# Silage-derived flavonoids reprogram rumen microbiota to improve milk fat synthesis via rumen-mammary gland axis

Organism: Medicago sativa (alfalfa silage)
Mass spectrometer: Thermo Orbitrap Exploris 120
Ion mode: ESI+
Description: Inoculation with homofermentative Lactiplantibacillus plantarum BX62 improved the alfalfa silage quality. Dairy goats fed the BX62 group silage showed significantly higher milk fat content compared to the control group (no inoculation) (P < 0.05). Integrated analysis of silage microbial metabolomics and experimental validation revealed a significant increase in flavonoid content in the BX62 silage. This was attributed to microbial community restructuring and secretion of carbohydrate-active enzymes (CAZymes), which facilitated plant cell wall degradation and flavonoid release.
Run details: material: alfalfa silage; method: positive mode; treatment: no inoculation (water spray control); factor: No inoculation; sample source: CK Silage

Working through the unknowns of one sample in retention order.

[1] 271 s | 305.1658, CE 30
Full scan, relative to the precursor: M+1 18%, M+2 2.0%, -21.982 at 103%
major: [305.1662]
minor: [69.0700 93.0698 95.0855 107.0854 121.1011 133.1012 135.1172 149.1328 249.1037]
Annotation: Losses from the precursor: C4H8 to 249.1037. Small ions: 149.1328 C11H17+, 135.1172 C10H15+, 133.1012 C10H13+, 121.1011 C9H13+, 107.0854 C8H11+, 95.0855 C7H11+, 93.0698 C7H9+, 69.0700 C5H9+. Formula: undetermined. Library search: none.

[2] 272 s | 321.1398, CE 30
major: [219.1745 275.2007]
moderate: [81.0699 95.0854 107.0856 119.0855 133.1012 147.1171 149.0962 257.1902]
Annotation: Small ions: 119.0855 C9H11+, 107.0856 C8H11+, 95.0854 C7H11+, 81.0699 C6H9+. Formula: undetermined. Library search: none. The spectrum may be mixed.

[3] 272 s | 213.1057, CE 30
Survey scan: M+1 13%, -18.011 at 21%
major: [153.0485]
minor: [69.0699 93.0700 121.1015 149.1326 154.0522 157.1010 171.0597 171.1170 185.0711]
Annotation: Small ions: 69.0699 C5H9+. Ranked ion formulas (unconfirmed): C10H17N2OS+, score 0.13. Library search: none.

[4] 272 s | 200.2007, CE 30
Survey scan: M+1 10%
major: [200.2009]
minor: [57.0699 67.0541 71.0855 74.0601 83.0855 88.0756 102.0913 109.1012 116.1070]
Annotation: [M+H]+ of C12H25NO; probably Dodecanamide, CCCCCCCCCCCC(N)=O or a near isomer.
Peak formulas, by exact mass: 57.0699 = C4H9+ loss of C8H17NO | 67.0541 = C5H7+ loss of C7H19NO | 71.0855 = C5H11+ loss of C7H15NO | 74.0601 = C3H8NO+ loss of C9H18 | 83.0855 = C6H11+ loss of C6H15NO | 88.0756 = C4H10NO+ loss of C8H16 | 102.0913 = C5H12NO+ loss of C7H14 | 109.1012 = C8H13+ loss of C4H13NO | 116.1070 = C6H14NO+ loss of C6H12 | 200.2009 = C12H26NO+ (precursor)
Structure candidates for C12H25NO [M+H]+, most likely first: Dodecanamide, CCCCCCCCCCCC(N)=O 0.75 | something else 0.25

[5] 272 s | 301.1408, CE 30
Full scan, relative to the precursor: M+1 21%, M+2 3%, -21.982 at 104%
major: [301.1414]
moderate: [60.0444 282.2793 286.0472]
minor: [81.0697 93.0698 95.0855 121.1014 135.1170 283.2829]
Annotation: Composition C16H22NaO4+; not identified further. Another ion of the same compound would help confirm this.

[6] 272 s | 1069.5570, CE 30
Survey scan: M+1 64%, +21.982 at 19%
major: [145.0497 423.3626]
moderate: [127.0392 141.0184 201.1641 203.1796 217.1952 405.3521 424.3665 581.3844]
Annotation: Tentatively Soyasaponin bg, CC1=C(O)C(=O)CC(OC2CC(C)(C)CC3C4=CCC5C6(C)CCC(OC7OC(C(=O)O)C(O)C(O)C7OC7OC(CO)C(O)C(O)C7OC7OC(C)C(O)C(O)C7O)C(C)(CO)C6CCC5(C)C4(C)CCC23C)O1 or a related isomer (C54H84O21, [M+H]+).
Peak formulas, by exact mass: 127.0392 = C6H7O3+ | 141.0184 = C6H5O4+ | 145.0497 = C6H9O4+ | 201.1641 = C15H21+ | 203.1796 = C15H23+ | 217.1952 = C16H25+ | 405.3521 = C30H45+ | 423.3626 = C30H47O+
Structure candidates for C54H84O21 [M+H]+, most likely first: Soyasaponin bg, CC1=C(O)C(=O)CC(OC2CC(C)(C)CC3C4=CCC5C6(C)CCC(OC7OC(C(=O)O)C(O)C(O)C7OC7OC(CO)C(O)C(O)C7OC7OC(C)C(O)C(O)C7O)C(C)(CO)C6CCC5(C)C4(C)CCC23C)O1 0.69 | something else 0.31

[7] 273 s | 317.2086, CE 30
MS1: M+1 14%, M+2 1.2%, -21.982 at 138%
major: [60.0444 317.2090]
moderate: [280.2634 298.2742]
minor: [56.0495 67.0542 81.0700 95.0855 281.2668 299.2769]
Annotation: Composition C18H30NaO3+; not identified further. Another ion of the same compound would help confirm this.

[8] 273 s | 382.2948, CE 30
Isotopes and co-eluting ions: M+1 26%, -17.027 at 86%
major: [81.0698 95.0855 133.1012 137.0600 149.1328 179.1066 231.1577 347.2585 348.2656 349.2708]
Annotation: C22H40NO4+; most likely C22H36O4 as [M+NH4]+. No structure assigned.
Peak formulas, by exact mass: 81.0698 = C6H9+ | 95.0855 = C7H11+ | 133.1012 = C10H13+ | 137.0600 = C8H9O2+ | 149.1328 = C11H17+ | 179.1066 = C11H15O2+ | 347.2585 = C22H35O3+ loss of H2O + NH3 | 348.2656 = C22H36O3+•

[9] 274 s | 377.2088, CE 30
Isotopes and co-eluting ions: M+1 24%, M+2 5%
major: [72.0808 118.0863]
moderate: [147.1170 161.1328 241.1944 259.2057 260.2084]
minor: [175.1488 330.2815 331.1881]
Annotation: Composition C20H34KO4+; not identified further. Another ion of the same compound would help confirm this. Some main peaks are unassigned, so the spectrum may be mixed.

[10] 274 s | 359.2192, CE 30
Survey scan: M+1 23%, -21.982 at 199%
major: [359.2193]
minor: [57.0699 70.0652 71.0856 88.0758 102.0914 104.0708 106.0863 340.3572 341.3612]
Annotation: Small ions: 106.0863 C4H12NO2+, 104.0708 C4H10NO2+, 102.0914 C5H12NO+, 88.0758 C4H10NO+, 71.0856 C5H11+, 70.0652 C4H8N+, 57.0699 C4H9+. Possible markers: 70.0652 (proline immonium). Formula: undetermined. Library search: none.

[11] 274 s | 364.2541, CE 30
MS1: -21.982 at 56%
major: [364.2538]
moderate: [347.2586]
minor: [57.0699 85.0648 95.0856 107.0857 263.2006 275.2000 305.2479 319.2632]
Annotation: Small ions: 107.0857 C8H11+, 95.0856 C7H11+, 85.0648 C5H9O+, 57.0699 C4H9+. Formula: undetermined. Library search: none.

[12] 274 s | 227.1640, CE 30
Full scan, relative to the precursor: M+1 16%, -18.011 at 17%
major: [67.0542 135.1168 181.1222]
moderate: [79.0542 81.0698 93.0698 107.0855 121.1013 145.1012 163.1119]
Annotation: Tentatively the lipid FA 11:2;O ethyl ester (C13H22O3, [M+H]+).
Peak formulas, by exact mass: 67.0542 = C5H7+ loss of C8H16O3 | 79.0542 = C6H7+ loss of C7H16O3 | 81.0698 = C6H9+ loss of C7H14O3 | 93.0698 = C7H9+ loss of C6H14O3 | 107.0855 = C8H11+ loss of C5H12O3 | 121.1013 = C9H13+ loss of C4H10O3 | 135.1168 = C10H15+ loss of C3H8O3 | 145.1012 = C11H13+ loss of C2H10O3 | 163.1119 = C11H15O+ loss of C2H8O2 | 181.1222 = C11H17O2+ loss of C2H6O

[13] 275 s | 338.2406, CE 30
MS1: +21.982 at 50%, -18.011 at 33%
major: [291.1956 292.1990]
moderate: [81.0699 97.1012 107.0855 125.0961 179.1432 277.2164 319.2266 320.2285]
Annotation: Composition C20H33O4+; not identified further. What was isolated is the M+1 isotope of that ion.

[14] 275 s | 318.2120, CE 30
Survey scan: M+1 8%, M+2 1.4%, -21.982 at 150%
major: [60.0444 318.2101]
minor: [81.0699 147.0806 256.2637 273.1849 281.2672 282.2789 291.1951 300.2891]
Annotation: Small ions: 81.0699 C6H9+, 60.0444 C2H6NO+. Formula: undetermined. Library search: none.

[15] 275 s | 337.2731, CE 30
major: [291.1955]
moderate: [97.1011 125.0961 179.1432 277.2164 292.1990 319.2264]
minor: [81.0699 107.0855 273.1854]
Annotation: Composition C21H37O3+; not identified further. Some main peaks are unassigned, so the spectrum may be mixed. The spectrum may be mixed.
